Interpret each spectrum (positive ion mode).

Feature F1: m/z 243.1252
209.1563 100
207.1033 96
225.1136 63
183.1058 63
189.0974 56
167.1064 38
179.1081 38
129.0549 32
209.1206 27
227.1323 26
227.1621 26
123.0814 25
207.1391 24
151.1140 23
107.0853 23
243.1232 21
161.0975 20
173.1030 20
Composition C12H19O5+; not identified further. A better scan would help confirm this. Some main peaks are unassigned, so the spectrum may be mixed. Elutes at 2.7 min.

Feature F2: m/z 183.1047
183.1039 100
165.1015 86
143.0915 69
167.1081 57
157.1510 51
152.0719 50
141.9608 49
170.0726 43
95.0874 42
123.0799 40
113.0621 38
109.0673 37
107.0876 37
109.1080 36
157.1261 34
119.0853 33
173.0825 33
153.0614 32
Ion formula probably C10H15O3+. A better scan would help confirm this. Some main peaks are unassigned, so the spectrum may be mixed. Elutes at 3.4 min.

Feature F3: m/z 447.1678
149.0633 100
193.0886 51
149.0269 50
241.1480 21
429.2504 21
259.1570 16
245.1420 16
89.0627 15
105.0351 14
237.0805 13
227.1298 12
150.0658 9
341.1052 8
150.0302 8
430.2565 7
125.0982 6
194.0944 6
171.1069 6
Composition C23H27O9+; not identified further. A better scan would help confirm this. Some main peaks are unassigned, so the spectrum may be mixed. Elutes at 4.6 min.

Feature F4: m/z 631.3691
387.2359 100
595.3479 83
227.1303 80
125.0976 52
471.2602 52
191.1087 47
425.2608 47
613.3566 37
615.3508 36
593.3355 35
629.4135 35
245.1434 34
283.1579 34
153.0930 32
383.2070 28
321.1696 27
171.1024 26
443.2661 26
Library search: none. Candidate ion formulas, none certain: C40H47N4O3+ (95% of fragment height). Mass differences fit H2O to 613.3566, 2 H2O to 595.3479. Elutes at 5.2 min.

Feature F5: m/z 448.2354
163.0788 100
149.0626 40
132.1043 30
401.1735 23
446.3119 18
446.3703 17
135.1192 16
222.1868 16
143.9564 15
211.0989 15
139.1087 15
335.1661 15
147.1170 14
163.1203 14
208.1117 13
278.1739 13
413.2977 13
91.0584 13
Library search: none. No confident formula. Low-mass fragments fit 135.1192 C10H15+. Elutes at 6.0 min.

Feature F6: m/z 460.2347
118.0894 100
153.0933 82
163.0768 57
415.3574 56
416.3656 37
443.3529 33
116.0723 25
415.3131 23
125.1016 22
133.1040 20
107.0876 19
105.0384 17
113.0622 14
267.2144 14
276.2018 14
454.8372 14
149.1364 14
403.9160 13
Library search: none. No confident formula. Low-mass fragments fit 116.0723 C5H10NO2+, 113.0622 C6H9O2+, 107.0876 C8H11+. Elutes at 6.2 min.

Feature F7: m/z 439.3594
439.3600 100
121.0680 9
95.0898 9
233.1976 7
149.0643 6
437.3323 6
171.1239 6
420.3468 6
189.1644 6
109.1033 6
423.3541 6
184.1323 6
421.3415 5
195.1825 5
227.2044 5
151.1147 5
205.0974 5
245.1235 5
Ion formula probably C30H47O2+. A better scan would help confirm this. Elutes at 8.3 min.

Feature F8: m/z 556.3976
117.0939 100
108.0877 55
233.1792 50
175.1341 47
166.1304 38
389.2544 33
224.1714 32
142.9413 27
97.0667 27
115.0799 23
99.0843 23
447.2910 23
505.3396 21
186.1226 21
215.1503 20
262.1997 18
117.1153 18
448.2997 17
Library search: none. No confident formula. Low-mass fragments fit 117.1153 C4H13N4+. Elutes at 9.0 min.

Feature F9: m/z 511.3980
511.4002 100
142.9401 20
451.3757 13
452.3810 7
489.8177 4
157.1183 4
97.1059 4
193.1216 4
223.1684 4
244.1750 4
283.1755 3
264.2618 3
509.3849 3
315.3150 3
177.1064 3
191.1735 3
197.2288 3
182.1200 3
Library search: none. No confident formula. Mass differences fit C2H4O2 to 451.3757. Elutes at 9.0 min.

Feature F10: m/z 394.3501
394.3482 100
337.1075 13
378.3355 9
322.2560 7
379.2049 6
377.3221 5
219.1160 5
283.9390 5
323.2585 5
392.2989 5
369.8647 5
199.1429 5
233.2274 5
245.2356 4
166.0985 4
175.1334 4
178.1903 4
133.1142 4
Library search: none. No confident formula. Mass differences fit NH3 to 377.3221. Elutes at 9.1 min.

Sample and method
Sample origin: Homo sapiens
Acquired on: maXis
Preparation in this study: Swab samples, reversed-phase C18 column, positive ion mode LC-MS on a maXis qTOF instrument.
This injection: method: C18 column, positive mode, maXis; material: swab, eye
Project: Surferbiome Morocco
